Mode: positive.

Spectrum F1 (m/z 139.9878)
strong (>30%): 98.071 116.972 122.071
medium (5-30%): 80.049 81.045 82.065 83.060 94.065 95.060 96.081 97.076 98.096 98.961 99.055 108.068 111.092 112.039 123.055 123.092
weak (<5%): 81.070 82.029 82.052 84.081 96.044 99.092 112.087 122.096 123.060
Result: Not annotated. tR 691 s.

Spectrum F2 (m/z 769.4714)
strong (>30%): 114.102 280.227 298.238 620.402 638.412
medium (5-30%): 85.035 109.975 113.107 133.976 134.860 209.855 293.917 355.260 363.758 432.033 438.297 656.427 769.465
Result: Small ions: 114.102 C5H12N3+, 113.107 C6H13N2+. tR 626 s.

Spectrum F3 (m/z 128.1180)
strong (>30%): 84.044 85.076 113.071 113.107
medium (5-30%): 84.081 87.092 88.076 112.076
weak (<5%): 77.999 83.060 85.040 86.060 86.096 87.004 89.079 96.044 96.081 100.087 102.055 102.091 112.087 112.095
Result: Best ion formula, uncertain: C6H14N3+. Some main peaks are unassigned, so the spectrum may be mixed. tR 683 s.

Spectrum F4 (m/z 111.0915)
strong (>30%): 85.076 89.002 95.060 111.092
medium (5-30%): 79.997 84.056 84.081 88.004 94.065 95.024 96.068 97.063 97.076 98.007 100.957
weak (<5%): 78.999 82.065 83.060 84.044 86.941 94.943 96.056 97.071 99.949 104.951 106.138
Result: Best ion formula, uncertain: C6H11N2+. tR 633 s.

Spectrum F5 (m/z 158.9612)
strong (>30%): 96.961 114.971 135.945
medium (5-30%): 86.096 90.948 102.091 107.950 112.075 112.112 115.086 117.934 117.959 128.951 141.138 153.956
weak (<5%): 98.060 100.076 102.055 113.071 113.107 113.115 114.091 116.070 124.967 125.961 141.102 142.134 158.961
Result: Likely inorganic or metal-containing ion. tR 641 s.

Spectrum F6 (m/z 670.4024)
strong (>30%): 100.112 [C6H14N+] 153.127 [C10H17O+] 252.232 [C16H30NO+] 266.212 [C16H28NO2+] 280.227 [C17H30NO2+] 294.206 [C17H28NO3+]
medium (5-30%): 86.096 [C5H12N+] 114.127 [C7H16N+] 139.112 [C9H15O+] 156.138 [C9H18NO+] 159.076 [C6H11N2O3+] 166.123 [C10H16NO+] 167.106 [C10H15O2+] 167.143 [C11H19O+] 184.170 [C11H22NO+] 194.153 [C12H20NO+] 228.098 [C9H14N3O4+] 241.191 [C13H25N2O2+] 266.248 [C17H32NO+] 278.212 [C17H28NO2+] 294.243 [C18H32NO2+] 296.223 [C17H30NO3+] 298.237 [C17H32NO3+] 312.217 369.239 [C19H33N2O5+]
weak (<5%): 276.195 [C17H26NO2+] 317.837 355.260
Result: Best ion formula, uncertain: C32H56N5O10+. Class: Peptidomimetics. tR 624 s.

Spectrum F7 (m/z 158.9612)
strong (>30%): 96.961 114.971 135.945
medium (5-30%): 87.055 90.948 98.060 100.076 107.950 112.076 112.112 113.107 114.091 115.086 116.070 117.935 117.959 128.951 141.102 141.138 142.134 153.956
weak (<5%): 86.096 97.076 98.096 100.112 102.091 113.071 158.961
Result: Reads as iron adduct ion (FeC3H5NO3+). This scan alone may not settle the call. tR 683 s.

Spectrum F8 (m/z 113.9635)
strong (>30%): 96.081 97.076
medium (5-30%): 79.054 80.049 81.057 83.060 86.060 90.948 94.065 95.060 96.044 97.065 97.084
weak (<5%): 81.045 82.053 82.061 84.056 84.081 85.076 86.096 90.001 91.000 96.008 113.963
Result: No confident match or formula. tR 672 s.

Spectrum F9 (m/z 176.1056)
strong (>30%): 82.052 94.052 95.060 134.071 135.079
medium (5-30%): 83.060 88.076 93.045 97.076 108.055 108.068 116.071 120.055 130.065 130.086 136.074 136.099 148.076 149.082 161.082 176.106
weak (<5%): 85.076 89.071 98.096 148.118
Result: Small ions: 149.082 C7H9N4+, 134.071 C7H8N3+, 130.065 C9H8N+, 120.055 C6H6N3+, 108.055 C5H6N3+, 88.076 C4H10NO+. tR 676 s.

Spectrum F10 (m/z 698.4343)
strong (>30%): 100.112 [C6H14N+] 153.127 [C10H17O+] 252.232 [C16H30NO+] 280.227 [C17H30NO2+]
medium (5-30%): 86.096 [C5H12N+] 184.169 [C11H22NO+] 298.238 [C17H32NO3+] 355.259 [C19H35N2O4+]
weak (<5%): 80.054 85.071 89.891 154.159 238.217 270.243 [C16H32NO2+] 288.119 365.317 406.954 421.654 465.306 514.187 604.810
Result: Best ion formula, uncertain: C34H60N5O10+. tR 660 s.

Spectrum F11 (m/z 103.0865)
strong (>30%): 85.076 [C4H9N2+ (loss of H2O)] 86.096 103.086 [C4H11N2O+ precursor]
medium (5-30%): 84.081 86.060 [C4H8NO+ (loss of NH3)]
weak (<5%): 75.055 86.024 89.070
Result: Likely formula C4H10N2O ([M+H]+, ion C4H11N2O+). tR 670 s.

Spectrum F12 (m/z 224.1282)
strong (>30%): 93.070 [C7H9+ (loss of C5H9NO3)] 121.065 [C8H9O+ (loss of C4H9NO2)] 155.975 165.055 [C9H9O3+ (loss of C3H9N)]
medium (5-30%): 79.054 [C6H7+ (loss of C6H11NO3)] 82.968 91.054 [C7H7+ (loss of C5H11NO3)] 111.092 114.948 119.049 [C8H7O+ (loss of C4H11NO2)] 121.147 122.096 [C8H12N+ (loss of C4H6O3)] 124.087 132.958 137.964 159.946 177.956 209.835 224.128 [C12H18NO3+ precursor]
Result: Best ion formula, uncertain: C12H18NO3+. tR 654 s.

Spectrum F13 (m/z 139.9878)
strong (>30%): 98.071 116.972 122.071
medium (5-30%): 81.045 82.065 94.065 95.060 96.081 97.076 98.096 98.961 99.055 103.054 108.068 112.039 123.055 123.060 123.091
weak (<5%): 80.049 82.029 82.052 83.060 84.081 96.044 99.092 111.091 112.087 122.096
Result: No confident match or formula. tR 643 s.

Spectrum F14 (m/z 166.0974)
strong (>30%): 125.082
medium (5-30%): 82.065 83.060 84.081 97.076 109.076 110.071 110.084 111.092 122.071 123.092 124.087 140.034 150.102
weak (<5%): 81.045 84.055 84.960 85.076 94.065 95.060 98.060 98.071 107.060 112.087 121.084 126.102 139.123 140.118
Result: Best ion formula, uncertain: C8H12N3O+. This spectrum alone may not be enough to confirm it. tR 687 s.

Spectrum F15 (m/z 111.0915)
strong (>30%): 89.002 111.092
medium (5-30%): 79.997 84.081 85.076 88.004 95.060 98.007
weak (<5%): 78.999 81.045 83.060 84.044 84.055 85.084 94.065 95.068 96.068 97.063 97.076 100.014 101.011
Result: Best ion formula, uncertain: C6H11N2+. Some main peaks are unassigned, so the spectrum may be mixed. tR 686 s.

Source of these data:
Acquired on: Orbitrap Fusion
Method: positive mode, Orbitrap Fusion
Run type: standard
Material: globomycin standard
Data set: Globomycin standard mass spectrums positive and negative mode MS and MS/MS
